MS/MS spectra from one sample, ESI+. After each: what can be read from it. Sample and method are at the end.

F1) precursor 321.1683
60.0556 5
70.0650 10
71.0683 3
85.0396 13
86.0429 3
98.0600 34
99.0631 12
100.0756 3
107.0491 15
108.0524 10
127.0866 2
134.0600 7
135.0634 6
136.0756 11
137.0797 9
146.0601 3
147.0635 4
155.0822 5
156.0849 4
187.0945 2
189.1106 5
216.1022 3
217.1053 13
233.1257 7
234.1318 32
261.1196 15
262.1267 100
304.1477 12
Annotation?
Probably not a sample metabolite as such: magnesium adduct ion, MgC12H29N2O4S+. (p = 0.57) The spectrum may be mixed. RT 433 s. Collision energy 50.

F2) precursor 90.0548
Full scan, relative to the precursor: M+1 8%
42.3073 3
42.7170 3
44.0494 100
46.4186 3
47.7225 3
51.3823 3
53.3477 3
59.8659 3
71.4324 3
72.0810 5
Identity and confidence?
Tentatively Alanine, CC(N)C(=O)O (C3H7NO2, [M+H]+). (p = 0.51). RT 430 s. Collision energy 50.
Peaks: m/z 44.0494 C2H6N+
Chance of each structure for C3H7NO2 [M+H]+: Alanine, CC(N)C(=O)O: 51%; Sarcosine, CNCC(=O)O: 13%; none of these: 36%

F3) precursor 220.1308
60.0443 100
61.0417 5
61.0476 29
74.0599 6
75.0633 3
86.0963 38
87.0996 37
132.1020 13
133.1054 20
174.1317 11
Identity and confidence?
Small ions: 132.1020 C6H14NO2+, 86.0963 C5H12N+, 74.0599 C3H8NO+, 60.0443 C2H6NO+. Often a marker: 86.0963 (leucine or isoleucine immonium); isomers are possible. The spectrum may be mixed. RT 435 s. Collision energy 50.

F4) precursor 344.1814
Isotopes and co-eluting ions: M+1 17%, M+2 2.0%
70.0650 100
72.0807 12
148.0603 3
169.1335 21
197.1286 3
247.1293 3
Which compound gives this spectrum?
[M+H]+ of C15H25N3O6; probably Pro-Val-Glu, CC(C)C(NC(=O)C1CCCN1)C(=O)NC(CCC(=O)O)C(=O)O or a near isomer. (p = 0.73). RT 436 s. Collision energy 50.
Peaks: m/z 70.0650 C4H8N+; m/z 72.0807 C4H10N+; m/z 169.1335 C9H17N2O+
Chance of each structure for C15H25N3O6 [M+H]+: Pro-Val-Glu, CC(C)C(NC(=O)C1CCCN1)C(=O)NC(CCC(=O)O)C(=O)O: 73%; none of these: 27%

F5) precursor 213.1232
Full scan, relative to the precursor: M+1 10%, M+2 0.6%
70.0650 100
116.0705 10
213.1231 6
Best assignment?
Tentatively Pro-Pro, O=C(O)C1CCCN1C(=O)C1CCCN1 or a related isomer (C10H16N2O3, [M+H]+). Class: Carboxylic acids and derivatives. (p = 0.60). RT 432 s. Collision energy 50.
Peaks: m/z 70.0650 C4H8N+; m/z 116.0705 C5H10NO2+; m/z 213.1231 C10H17N2O3+ (precursor)
Chance of each structure for C10H16N2O3 [M+H]+: Pro-Pro, O=C(O)C1CCCN1C(=O)C1CCCN1: 60%; none of these: 40%

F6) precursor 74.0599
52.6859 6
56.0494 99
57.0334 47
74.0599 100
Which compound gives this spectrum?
C3H8NO+; most likely C3H7NO as [M+H]+. No structure assigned. (p = 0.89). RT 434 s. Collision energy 50.
Peaks: m/z 56.0494 C3H6N+; m/z 57.0334 C3H5O+; m/z 74.0599 C3H8NO+ (precursor)
Chance of each structure for C3H7NO [M+H]+: Aminoacetone, CC(=O)CN: 39%; Propanamide, CCC(N)=O: 9%; 2-aminoprop-2-en-1-ol, C=C(N)CO: 3%; none of these: 49%

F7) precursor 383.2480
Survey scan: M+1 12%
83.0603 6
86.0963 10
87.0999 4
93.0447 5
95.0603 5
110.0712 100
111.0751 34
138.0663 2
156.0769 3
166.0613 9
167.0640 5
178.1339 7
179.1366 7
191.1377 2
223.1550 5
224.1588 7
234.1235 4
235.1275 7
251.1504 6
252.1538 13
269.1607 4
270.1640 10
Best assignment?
Tentatively CCC(C)C(N)C(=O)NC(Cc1cnc[nH]1)C(=O)NC(CC(C)C)C(=O)O or a related isomer (C18H31N5O4, [M+H]+). Class: Polypeptides. What was isolated is the M+1 isotope of that ion. (p = 0.50). RT 436 s. Collision energy 50.

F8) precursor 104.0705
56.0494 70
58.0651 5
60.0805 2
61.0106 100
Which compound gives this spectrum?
C4H10NO2+; most likely C4H9NO2 as [M+H]+. No structure assigned. Some main peaks are unassigned, so the spectrum may be mixed. The spectrum may be mixed. RT 431 s. Collision energy 50.

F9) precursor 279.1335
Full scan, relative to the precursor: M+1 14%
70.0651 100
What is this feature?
C14H19N2O4+; most likely C14H18N2O4 as [M+H]+. No structure assigned. Class: Carboxylic acids and derivatives. This scan alone may not settle the call. (p = 0.90). RT 433 s. Collision energy 50.
Peaks: m/z 70.0651 C4H8N+
Chance of each structure for C14H18N2O4 [M+H]+: prolyltyrosine, O=C(O)C(Cc1ccc(O)cc1)NC(=O)C1CCCN1: 41%; none of these: 59%

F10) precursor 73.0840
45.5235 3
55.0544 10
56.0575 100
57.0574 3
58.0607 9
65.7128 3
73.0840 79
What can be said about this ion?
The ion is C4H10N+. What was isolated is the M+1 isotope of that ion. RT 435 s. Collision energy 50.

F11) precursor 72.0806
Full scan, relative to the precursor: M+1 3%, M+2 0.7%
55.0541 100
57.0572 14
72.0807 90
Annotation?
The ion is C4H10N+. Possibly formed in the source. (p = 1.00). RT 432 s. Collision energy 50.
Peaks: m/z 55.0541 C4H7+; m/z 72.0807 C4H10N+ (precursor)

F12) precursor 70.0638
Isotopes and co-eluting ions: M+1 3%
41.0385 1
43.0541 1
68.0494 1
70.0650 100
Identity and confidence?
Ion formula probably C4H8N+. (p = 0.88). RT 433 s. Collision energy 50.
Peaks: m/z 41.0385 C3H5+; m/z 43.0541 C3H7+; m/z 70.0650 C4H8N+ (precursor)

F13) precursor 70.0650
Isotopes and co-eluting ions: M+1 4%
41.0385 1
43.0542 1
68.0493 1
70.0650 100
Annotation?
The ion is C4H8N+. (p = 0.99). RT 432 s. Collision energy 50.
Peaks: m/z 41.0385 C3H5+; m/z 43.0542 C3H7+; m/z 70.0650 C4H8N+ (precursor)

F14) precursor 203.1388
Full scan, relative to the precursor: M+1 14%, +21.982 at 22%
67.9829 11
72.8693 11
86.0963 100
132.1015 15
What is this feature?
C9H19N2O3+; most likely C9H18N2O3 as [M+H]+. No structure assigned. Class: Carboxylic acids and derivatives. (p = 0.83). RT 433 s. Collision energy 50.
Peaks: m/z 86.0963 C5H12N+; m/z 132.1015 C6H14NO2+
Chance of each structure for C9H18N2O3 [M+H]+: Ala-Leu, CC(C)CC(NC(=O)C(C)N)C(=O)O: 46%; Leu-ala, CC(C)CC(N)C(=O)NC(C)C(=O)O: 9%; H-Beta-Ala-Leu-OH, CC(C)CC(NC(=O)CCN)C(=O)O: 5%; none of these: 40%

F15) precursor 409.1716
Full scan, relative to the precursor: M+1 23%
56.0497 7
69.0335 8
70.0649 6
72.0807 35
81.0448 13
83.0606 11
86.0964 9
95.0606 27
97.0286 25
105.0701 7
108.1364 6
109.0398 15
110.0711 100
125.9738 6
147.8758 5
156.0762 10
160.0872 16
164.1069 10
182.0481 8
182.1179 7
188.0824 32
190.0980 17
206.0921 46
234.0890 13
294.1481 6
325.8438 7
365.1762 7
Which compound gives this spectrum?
Precursor loses C8H13NO5 to 206.0921. Small ions: 164.1069 C10H14NO+, 160.0872 C9H10N3+, 110.0711 C5H8N3+, 109.0398 C5H5N2O+, 105.0701 C8H9+, 97.0286 C5H5O2+, 95.0606 C5H7N2+, 86.0964 C5H12N+, 83.0606 C4H7N2+, 81.0448 C4H5N2+, 72.0807 C4H10N+, 70.0649 C4H8N+, 69.0335 C4H5O+, 56.0497 C3H6N+. Often a marker: 110.0711 (histidine immonium); isomers are possible. RT 436 s. Collision energy 50.

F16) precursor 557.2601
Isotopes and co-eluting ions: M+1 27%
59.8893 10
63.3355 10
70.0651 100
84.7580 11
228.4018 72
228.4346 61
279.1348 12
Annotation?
Ion formula probably C28H37N4O8+. This scan alone may not settle the call. Some main peaks are unassigned, so the spectrum may be mixed. RT 433 s. Collision energy 50.

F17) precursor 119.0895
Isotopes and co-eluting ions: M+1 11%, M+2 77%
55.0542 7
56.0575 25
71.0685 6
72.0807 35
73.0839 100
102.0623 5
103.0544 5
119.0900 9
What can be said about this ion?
Precursor loses CH2O2 to 73.0839. RT 431 s. Collision energy 50.

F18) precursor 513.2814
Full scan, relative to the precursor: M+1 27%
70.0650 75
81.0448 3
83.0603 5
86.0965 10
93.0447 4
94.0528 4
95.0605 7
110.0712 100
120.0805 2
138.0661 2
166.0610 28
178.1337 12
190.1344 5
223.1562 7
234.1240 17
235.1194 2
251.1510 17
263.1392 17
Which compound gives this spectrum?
Tentatively Angiotensin I/II (5-8), CCC(C)C(N)C(=O)NC(Cc1cnc[nH]1)C(=O)N1CCCC1C(=O)NC(Cc1ccccc1)C(=O)O or a related isomer (C26H36N6O5, [M+H]+). Class: Polypeptides. (p = 0.55). RT 433 s. Collision energy 50.
Peaks: m/z 70.0650 C4H8N+; m/z 83.0603 C4H7N2+; m/z 86.0965 C5H12N+; m/z 93.0447 C5H5N2+; m/z 95.0605 C5H7N2+; m/z 110.0712 C5H8N3+; m/z 166.0610 C7H8N3O2+; m/z 178.1337 C10H16N3+; m/z 190.1344 C11H16N3+; m/z 234.1240 C12H16N3O2+; m/z 251.1510 C12H19N4O2+; m/z 263.1392 C14H19N2O3+
Chance of each structure for C26H36N6O5 [M+H]+: Angiotensin I/II (5-8), CCC(C)C(N)C(=O)NC(Cc1cnc[nH]1)C(=O)N1CCCC1C(=O)NC(Cc1ccccc1)C(=O)O: 55%; CC(C)CC(N)C(=O)NC(Cc1cnc[nH]1)C(=O)N1CCCC1C(=O)NC(Cc1ccccc1)C(=O)O (in silico): 5%; none of these: 40%

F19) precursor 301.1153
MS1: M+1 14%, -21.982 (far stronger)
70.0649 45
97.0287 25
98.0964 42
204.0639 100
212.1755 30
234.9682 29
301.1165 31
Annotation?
Ion formula probably C14H18N2NaO4+. This scan alone may not settle the call. (p = 0.69). RT 434 s. Collision energy 50.
Peaks: m/z 70.0649 C4H8N+; m/z 97.0287 C5H5O2+; m/z 98.0964 C6H12N+; m/z 204.0639 C9H11NNaO3+; m/z 301.1165 C14H18N2NaO4+ (precursor)
Chance of each structure for C14H18N2O4 [M+Na]+: prolyltyrosine, O=C(O)C(Cc1ccc(O)cc1)NC(=O)C1CCCN1: 10%; none of these: 90%

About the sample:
Organism: Escherichia coli
Acquired on: Thermo Orbitrap Exploris 240
Time: 4 h
Strain: clinical isolate
Dose: 4x MIC
Material: culture supernatant
Study: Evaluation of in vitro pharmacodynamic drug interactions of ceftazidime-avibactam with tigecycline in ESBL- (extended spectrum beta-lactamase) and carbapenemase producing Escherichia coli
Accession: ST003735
